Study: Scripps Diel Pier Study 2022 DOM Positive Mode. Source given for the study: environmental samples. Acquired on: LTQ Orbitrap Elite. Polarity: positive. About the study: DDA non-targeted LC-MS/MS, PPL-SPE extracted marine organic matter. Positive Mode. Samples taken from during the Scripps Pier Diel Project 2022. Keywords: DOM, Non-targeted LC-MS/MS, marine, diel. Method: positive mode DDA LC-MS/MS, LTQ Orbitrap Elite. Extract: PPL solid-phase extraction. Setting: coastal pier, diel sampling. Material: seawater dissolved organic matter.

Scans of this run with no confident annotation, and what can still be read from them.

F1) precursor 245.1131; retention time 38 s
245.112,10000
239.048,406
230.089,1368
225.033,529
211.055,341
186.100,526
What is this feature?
[M+H]+ of C10H16N2O5, probably palythine, COC1C(=N)CC(O)(CO)CC1=NCC(=O)O. Class: Carboxylic acids and derivatives. This scan alone may not settle the call.
Fragment ions: 230.089 = C9H14N2O5+•; 245.112 = precursor
Possible structures for C10H16N2O5 [M+H]+ (probability): palythine, COC1C(=N)CC(O)(CO)CC1=NCC(=O)O (86%); something else (14%)

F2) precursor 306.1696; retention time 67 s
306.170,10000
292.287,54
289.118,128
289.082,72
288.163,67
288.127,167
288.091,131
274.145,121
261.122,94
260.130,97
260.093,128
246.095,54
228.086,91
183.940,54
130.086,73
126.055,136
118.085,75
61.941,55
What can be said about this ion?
Ion formula probably C17H24NO4+.

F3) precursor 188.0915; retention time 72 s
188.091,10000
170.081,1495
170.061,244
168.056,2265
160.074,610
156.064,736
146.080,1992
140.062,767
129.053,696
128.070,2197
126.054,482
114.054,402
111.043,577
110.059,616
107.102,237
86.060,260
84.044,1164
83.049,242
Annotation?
Composition C8H14NO4+; not identified further.
Fragment ions: 83.049 = C5H7O+ (loss of C3H7NO3); 84.044 = C4H6NO+ (loss of C4H8O3); 86.060 = C4H8NO+ (loss of C4H6O3); 110.059 = C6H8NO+ (loss of C2H6O3); 111.043 = C6H7O2+ (loss of C2H7NO2); 114.054 = C5H8NO2+ (loss of C3H6O2); 126.054 = C6H8NO2+ (loss of C2H6O2); 128.070 = C6H10NO2+ (loss of C2H4O2); 129.053 = C6H9O3+ (loss of C2H5NO); 146.080 = C6H12NO3+ (loss of C2H2O); 156.064 = C7H10NO3+ (loss of CH4O); 170.081 = C8H12NO3+ (loss of H2O); 188.091 = precursor

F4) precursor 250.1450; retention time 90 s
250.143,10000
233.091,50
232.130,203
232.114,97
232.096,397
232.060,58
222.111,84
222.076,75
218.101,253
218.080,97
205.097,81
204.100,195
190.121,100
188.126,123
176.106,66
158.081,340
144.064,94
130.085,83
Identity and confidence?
Ion formula probably C14H20NO3+.

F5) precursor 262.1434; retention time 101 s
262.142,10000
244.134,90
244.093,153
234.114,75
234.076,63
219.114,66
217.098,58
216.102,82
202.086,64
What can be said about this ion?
Composition C15H20NO3+; not identified further. This scan alone may not settle the call.

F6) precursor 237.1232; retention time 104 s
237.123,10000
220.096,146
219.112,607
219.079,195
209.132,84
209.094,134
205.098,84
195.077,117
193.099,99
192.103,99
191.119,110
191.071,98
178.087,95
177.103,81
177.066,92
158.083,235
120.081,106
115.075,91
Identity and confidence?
Composition C12H17N2O3+; not identified further.

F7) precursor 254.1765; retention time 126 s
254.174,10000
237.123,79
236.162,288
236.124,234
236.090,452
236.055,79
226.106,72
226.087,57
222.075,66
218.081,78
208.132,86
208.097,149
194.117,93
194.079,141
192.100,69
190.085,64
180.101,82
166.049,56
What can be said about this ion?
No confident formula. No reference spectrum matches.

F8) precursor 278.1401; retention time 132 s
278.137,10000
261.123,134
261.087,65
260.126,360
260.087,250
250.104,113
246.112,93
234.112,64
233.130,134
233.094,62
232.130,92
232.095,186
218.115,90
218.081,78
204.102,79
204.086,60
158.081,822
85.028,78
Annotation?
By mass alone: 158.081 C7H12NO3+, 85.028 C4H5O2+. No confident formula. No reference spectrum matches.

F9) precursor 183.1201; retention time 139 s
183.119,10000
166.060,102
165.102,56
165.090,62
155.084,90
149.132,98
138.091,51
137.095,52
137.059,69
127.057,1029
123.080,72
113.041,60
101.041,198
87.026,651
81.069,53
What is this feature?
Ion formula probably C11H19S+.
Fragment ions: 81.069 = C6H9+ (loss of C5H10S); 87.026 = C4H7S+ (loss of C7H12); 101.041 = C5H9S+ (loss of C6H10); 113.041 = C6H9S+ (loss of C5H10); 127.057 = C7H11S+ (loss of C4H8); 149.132 = C11H17+ (loss of H2S); 183.119 = precursor

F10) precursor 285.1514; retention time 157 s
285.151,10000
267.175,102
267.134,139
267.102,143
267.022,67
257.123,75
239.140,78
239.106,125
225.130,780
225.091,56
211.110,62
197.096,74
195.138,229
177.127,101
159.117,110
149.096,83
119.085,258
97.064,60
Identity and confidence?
Losses from the precursor: C2H4O2 to 225.130. By mass alone: 149.096 C10H13O+, 119.085 C9H11+, 97.064 C6H9O+. Candidate ion formulas, none certain: C15H25O3S+ (score 0.49, explains 44%). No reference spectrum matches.

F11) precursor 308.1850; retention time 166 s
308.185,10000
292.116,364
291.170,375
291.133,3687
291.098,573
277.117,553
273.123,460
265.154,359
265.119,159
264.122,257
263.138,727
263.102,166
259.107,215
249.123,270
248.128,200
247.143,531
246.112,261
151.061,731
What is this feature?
Reads as metal adduct ion.

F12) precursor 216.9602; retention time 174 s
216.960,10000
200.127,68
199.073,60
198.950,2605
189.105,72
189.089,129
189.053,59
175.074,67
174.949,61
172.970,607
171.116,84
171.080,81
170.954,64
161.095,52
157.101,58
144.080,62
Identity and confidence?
C6H6BrN2O2+; most likely C6H5BrN2O2 as [M+H]+. No structure assigned.
Fragment ions: 172.970 = C5H6BrN2+ (loss of CO2); 198.950 = C6H4BrN2O+ (loss of H2O); 216.960 = precursor
Possible structures for C6H5BrN2O2 [M+H]+ (probability): O=C(O)C=Cc1[nH]cnc1Br (in silico) (16%); 3-(4-bromo-1H-pyrazol-5-yl)prop-2-enoic acid, O=C(O)C=Cc1[nH]ncc1Br (10%); something else (74%)

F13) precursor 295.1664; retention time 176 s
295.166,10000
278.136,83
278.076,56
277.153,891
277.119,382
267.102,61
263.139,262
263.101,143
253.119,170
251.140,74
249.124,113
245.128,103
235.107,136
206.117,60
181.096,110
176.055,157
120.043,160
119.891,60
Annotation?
Losses from the precursor: CH4O to 263.139, C3H6 to 253.119, C2H6O to 249.124. No confident formula. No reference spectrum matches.

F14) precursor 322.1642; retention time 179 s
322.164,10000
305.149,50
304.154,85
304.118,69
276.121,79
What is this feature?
C17H24NO5+; most likely C17H23NO5 as [M+H]+. No structure assigned.

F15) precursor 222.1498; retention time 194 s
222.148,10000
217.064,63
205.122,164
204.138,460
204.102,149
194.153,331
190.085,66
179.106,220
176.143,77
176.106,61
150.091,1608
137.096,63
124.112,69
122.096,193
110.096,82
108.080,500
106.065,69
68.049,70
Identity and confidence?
Losses from the precursor: NH3 to 205.122, H2O to 204.138, CO to 194.153. By mass alone: 150.091 C9H12NO+, 122.096 C8H12N+, 110.096 C7H12N+, 108.080 C7H10N+. No confident formula. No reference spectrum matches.
